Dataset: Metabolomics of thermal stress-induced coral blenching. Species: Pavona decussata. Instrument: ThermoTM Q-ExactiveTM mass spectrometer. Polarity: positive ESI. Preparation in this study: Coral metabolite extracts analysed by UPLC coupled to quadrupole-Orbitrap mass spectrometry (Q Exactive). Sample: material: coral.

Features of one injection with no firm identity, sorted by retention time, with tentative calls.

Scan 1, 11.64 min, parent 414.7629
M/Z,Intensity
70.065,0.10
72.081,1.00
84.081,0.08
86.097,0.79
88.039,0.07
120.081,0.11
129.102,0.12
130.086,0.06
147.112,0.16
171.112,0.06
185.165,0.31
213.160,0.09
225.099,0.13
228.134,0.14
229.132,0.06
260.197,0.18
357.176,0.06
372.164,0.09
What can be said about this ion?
Low-mass fragments fit 129.102 C6H13N2O+, 120.081 C8H10N+, 88.039 C3H6NO2+, 86.097 C5H12N+, 84.081 C5H10N+, 72.081 C4H10N+, 70.065 C4H8N+.

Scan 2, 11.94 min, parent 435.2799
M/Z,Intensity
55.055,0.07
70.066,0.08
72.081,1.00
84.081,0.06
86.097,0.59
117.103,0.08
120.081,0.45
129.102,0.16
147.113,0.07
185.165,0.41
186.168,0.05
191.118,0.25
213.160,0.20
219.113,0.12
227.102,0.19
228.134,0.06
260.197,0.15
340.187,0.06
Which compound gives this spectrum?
Low-mass fragments fit 147.113 C6H15N2O2+, 129.102 C6H13N2O+, 120.081 C8H10N+, 117.103 C5H13N2O+, 86.097 C5H12N+, 84.081 C5H10N+, 72.081 C4H10N+, 70.066 C4H8N+, 55.055 C4H7+.

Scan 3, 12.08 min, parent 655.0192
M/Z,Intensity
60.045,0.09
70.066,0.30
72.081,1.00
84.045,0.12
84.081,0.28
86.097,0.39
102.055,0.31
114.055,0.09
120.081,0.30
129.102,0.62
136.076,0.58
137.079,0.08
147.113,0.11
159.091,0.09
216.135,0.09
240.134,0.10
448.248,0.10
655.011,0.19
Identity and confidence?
Low-mass fragments fit 159.091 C10H11N2+, 147.113 C6H15N2O2+, 136.076 C8H10NO+, 129.102 C6H13N2O+, 120.081 C8H10N+, 114.055 C5H8NO2+, 102.055 C4H8NO2+, 86.097 C5H12N+, 84.081 C5H10N+, 84.045 C4H6NO+, 72.081 C4H10N+, 70.066 C4H8N+, 60.045 C2H6NO+.

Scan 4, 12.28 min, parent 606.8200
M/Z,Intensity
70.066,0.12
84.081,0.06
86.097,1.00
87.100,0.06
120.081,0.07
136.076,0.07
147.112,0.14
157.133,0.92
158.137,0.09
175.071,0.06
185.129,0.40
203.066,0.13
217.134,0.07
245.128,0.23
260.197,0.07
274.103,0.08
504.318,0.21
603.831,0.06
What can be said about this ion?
Low-mass fragments fit 157.133 C8H17N2O+, 147.112 C6H15N2O2+, 136.076 C8H10NO+, 120.081 C8H10N+, 86.097 C5H12N+, 84.081 C5H10N+, 70.066 C4H8N+.

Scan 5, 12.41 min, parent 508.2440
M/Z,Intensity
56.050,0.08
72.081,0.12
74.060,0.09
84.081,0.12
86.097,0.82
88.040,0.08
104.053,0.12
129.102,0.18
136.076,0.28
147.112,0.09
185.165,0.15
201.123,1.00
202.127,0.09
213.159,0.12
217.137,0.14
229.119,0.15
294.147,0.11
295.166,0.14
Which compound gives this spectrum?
Low-mass fragments fit 136.076 C8H10NO+, 129.102 C6H13N2O+, 88.040 C3H6NO2+, 86.097 C5H12N+, 84.081 C5H10N+, 74.060 C3H8NO+, 72.081 C4H10N+, 56.050 C3H6N+.

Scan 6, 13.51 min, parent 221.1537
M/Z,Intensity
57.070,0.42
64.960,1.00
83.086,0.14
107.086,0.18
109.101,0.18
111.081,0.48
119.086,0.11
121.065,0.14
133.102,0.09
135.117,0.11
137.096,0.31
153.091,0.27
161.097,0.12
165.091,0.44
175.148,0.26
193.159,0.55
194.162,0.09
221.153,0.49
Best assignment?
Likely formula C14H20O2 ([M+H]+, ion C14H21O2+). Confidence 0.76.
Possible structures for C14H20O2 [M+H]+ (probability): 0.14 2,6-Di-tert-butyl-1,4-benzoquinone, CC(C)(C)C1=CC(=O)C=C(C(C)(C)C)C1=O | 0.07 3,5-Di-tert-butyl-o-benzoquinone, CC(C)(C)C1=CC(=O)C(=O)C(C(C)(C)C)=C1 | 0.05 CC(C)(C)C1=CC(=O)C(C(C)(C)C)=CC1=O | 0.74 not listed
Annotated peaks: 57.070 = C4H9+ | 83.086 = C6H11+ | 107.086 = C8H11+ | 109.101 = C8H13+ | 111.081 = C7H11O+ | 119.086 = C9H11+ | 121.065 = C8H9O+ | 133.102 = C10H13+ (C4H8O2 lost) | 135.117 = C10H15+ (C4H6O2 lost) | 137.096 = C9H13O+ (C5H8O lost) | 153.091 = C9H13O2+ (C5H8 lost) | 161.097 = C11H13O+ (C3H8O lost) | 165.091 = C10H13O2+ (C4H8 lost) | 175.148 = C13H19+ (CH2O2 lost) | 193.159 = C13H21O+ (CO lost) | 221.153 = C14H21O2+ (precursor)

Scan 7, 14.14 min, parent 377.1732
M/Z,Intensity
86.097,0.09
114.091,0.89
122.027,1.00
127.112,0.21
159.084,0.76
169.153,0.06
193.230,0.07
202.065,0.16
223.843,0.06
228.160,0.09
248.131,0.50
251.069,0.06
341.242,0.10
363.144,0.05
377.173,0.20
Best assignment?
Likely formula C16H28N2O6S ([M+H]+, ion C16H29N2O6S+). A better scan would help confirm this. Confidence 0.80.
Possible structures for C16H28N2O6S [M+H]+ (probability): 0.16 CCCCCC(=O)CCSCC(NC(=O)CCC(N)C(=O)O)C(=O)O (in silico) | 0.84 not listed
Annotated peaks: 86.097 = C5H12N+ | 114.091 = C6H12NO+ | 122.027 = C3H8NO2S+ | 127.112 = C8H15O+ | 159.084 = C8H15OS+ | 202.065 = C15H8N+ | 228.160 = C12H22NO3+ | 248.131 = C11H22NO3S+ | 377.173 = C16H29N2O6S+ (precursor)

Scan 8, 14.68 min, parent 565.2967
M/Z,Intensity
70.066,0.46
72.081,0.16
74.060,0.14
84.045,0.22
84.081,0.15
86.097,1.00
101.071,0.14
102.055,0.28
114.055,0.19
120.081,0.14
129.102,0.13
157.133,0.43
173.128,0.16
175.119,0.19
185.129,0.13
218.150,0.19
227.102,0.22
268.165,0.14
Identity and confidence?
Low-mass fragments fit 129.102 C6H13N2O+, 120.081 C8H10N+, 114.055 C5H8NO2+, 102.055 C4H8NO2+, 101.071 C4H9N2O+, 86.097 C5H12N+, 84.081 C5H10N+, 84.045 C4H6NO+, 74.060 C3H8NO+, 72.081 C4H10N+, 70.066 C4H8N+.

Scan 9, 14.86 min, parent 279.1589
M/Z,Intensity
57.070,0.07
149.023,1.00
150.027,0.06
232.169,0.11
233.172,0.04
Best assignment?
Formula candidates: C16H23O4+, score 0.66. Top candidate: [M+H]+ of C16H22O4. If C16H23O4+: fragment formulas: 149.023 C8H5O3+, 57.070 C4H9+.

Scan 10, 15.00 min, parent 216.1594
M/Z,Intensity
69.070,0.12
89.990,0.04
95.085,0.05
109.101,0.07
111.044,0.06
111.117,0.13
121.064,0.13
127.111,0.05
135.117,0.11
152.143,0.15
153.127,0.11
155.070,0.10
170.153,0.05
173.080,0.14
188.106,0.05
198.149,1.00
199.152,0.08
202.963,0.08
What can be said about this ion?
Likely formula C11H21NO3 ([M+H]+, ion C11H22NO3+). Confidence 0.84.
Annotated peaks: 69.070 = C5H9+ | 95.085 = C7H11+ | 109.101 = C8H13+ | 111.044 = C6H7O2+ | 111.117 = C8H15+ | 121.064 = C8H9O+ (C3H13NO2 lost) | 127.111 = C8H15O+ (C3H7NO2 lost) | 135.117 = C10H15+ (CH7NO3 lost) | 152.143 = C10H18N+ (CH2O2 + H2O lost) | 153.127 = C10H17O+ (CH5NO2 lost) | 170.153 = C10H20NO+ (CH2O2 lost) | 198.149 = C11H20NO2+ (H2O lost)

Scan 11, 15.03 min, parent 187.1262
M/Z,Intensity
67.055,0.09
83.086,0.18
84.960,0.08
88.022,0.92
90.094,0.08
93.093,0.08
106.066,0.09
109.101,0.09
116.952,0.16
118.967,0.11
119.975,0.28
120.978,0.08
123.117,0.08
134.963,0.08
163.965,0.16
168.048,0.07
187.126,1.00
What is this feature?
[M+H]+ of C9H18N2S; best candidate, uncertain: 3-cyclohexyl-1,1-dimethylthiourea, CN(C)C(=S)NC1CCCCC1. Confidence 0.70.
Possible structures for C9H18N2S [M+H]+ (probability): 0.70 3-cyclohexyl-1,1-dimethylthiourea, CN(C)C(=S)NC1CCCCC1 | 0.30 not listed
Annotated peaks: 67.055 = C5H7+ | 83.086 = C6H11+ | 88.022 = C3H6NS+ (C6H13N lost) | 109.101 = C8H13+ (CH6N2S lost) | 123.117 = C9H15+ (H4N2S lost) | 187.126 = C9H19N2S+ (precursor)

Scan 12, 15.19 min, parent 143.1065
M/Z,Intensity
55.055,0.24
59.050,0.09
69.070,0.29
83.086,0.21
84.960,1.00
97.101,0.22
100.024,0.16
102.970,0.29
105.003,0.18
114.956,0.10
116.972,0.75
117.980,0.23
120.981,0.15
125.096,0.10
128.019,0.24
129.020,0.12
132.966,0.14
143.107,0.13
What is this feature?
Likely formula C8H14O2 ([M+H]+, ion C8H15O2+). Much of the strong signal is not assigned to this ion.

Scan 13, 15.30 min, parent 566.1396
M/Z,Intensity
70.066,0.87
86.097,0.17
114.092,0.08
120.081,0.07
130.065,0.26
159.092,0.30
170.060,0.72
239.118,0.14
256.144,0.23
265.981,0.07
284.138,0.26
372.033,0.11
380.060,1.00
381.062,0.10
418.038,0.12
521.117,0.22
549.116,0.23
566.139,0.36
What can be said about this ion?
Mass differences fit NH3 to 549.116. Low-mass fragments fit 159.092 C10H11N2+, 130.065 C9H8N+, 120.081 C8H10N+, 114.092 C6H12NO+, 86.097 C5H12N+, 70.066 C4H8N+.

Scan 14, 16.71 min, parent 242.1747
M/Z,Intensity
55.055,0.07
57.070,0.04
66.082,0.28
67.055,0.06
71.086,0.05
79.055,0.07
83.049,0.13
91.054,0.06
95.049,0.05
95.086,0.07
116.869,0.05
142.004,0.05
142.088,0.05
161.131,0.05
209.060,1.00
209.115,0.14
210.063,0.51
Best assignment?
Tentative composition C13H24NO3+. This ion alone may not settle the call. Much of the strong signal is not assigned to this ion.

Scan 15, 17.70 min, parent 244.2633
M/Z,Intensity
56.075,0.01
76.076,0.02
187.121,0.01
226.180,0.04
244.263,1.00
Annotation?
Tentative composition C15H34NO+.

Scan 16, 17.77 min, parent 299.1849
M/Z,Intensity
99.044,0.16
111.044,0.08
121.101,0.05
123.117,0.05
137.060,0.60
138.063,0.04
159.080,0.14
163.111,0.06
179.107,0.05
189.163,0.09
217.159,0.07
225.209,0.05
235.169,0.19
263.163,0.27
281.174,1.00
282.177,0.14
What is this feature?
Likely formula C16H26O5 ([M+H]+, ion C16H27O5+).

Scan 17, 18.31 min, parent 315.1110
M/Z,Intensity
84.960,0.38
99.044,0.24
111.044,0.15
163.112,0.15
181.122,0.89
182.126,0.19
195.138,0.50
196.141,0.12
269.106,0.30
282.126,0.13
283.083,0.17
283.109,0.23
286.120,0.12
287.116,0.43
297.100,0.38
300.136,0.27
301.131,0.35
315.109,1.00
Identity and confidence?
Mass differences fit H2O to 297.100, CO to 287.116, CH2O2 to 269.106. Low-mass fragments fit 163.112 C11H15O+, 111.044 C6H7O2+, 99.044 C5H7O2+.

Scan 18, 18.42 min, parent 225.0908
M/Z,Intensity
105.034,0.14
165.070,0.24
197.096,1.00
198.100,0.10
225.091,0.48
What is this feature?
[M+H-H2O]+ of C15H14O3; best candidate, uncertain: methyl 2-hydroxy-2,2-diphenylacetate, COC(=O)C(O)(c1ccccc1)c1ccccc1. Confidence 0.68.
Possible structures for C15H14O3 [M+H-H2O]+ (probability): 0.68 methyl 2-hydroxy-2,2-diphenylacetate, COC(=O)C(O)(c1ccccc1)c1ccccc1 | 0.32 not listed
Annotated peaks: 105.034 = C7H5O+ | 165.070 = C13H9+ (C2H4O2 lost) | 197.096 = C14H13O+ (CO lost) | 225.091 = C15H13O2+ (precursor)

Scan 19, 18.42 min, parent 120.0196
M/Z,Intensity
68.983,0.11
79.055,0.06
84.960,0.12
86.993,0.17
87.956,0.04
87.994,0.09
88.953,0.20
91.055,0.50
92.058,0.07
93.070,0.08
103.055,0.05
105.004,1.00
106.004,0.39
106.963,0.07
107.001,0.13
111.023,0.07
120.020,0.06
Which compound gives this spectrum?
Unknown.

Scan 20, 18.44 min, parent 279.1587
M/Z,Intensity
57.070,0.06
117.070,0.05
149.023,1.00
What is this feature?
Likely formula C16H22O4 ([M+H]+, ion C16H23O4+). Class: Benzene and substituted derivatives. Confidence 0.99.
Possible structures for C16H22O4 [M+H]+ (probability): 0.30 Dibutyl phthalate, CCCCOC(=O)c1ccccc1C(=O)OCCCC | 0.11 Diisobutyl phthalate, CC(C)COC(=O)c1ccccc1C(=O)OCC(C)C | 0.59 not listed
Annotated peaks: 57.070 = C4H9+ | 117.070 = C9H9+ | 149.023 = C8H5O3+

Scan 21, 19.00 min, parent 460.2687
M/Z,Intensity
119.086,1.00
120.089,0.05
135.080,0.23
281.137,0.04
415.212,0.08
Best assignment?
Low-mass fragments fit 135.080 C9H11O+, 119.086 C9H11+.

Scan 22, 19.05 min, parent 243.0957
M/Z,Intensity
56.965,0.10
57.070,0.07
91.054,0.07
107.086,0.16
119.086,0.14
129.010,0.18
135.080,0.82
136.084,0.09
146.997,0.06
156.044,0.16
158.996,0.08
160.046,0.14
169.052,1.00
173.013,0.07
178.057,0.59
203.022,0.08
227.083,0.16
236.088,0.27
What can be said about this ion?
Low-mass fragments fit 91.054 C7H7+, 57.070 C4H9+.

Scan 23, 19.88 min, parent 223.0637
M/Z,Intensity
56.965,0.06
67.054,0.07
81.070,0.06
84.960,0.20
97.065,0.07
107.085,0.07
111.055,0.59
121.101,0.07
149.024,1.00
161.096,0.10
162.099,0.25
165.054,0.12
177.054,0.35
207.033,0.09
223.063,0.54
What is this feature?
Low-mass fragments fit 111.055 C5H7N2O+, 107.085 C8H11+, 97.065 C6H9O+, 81.070 C6H9+, 67.054 C5H7+.

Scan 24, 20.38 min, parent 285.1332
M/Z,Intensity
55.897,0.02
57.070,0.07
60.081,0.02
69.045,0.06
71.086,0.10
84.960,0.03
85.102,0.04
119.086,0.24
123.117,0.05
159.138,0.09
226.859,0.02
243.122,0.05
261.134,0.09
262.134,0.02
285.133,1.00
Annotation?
Low-mass fragments fit 159.138 C9H19O2+, 123.117 C9H15+, 119.086 C9H11+, 85.102 C6H13+, 71.086 C5H11+, 69.045 C3H5N2+, 60.081 C3H10N+, 57.070 C4H9+.

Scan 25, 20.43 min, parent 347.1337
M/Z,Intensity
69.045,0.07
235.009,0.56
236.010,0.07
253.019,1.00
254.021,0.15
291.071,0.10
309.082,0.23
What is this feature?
Mass differences fit C4H8 to 291.071. Low-mass fragments fit 69.045 C3H5N2+.
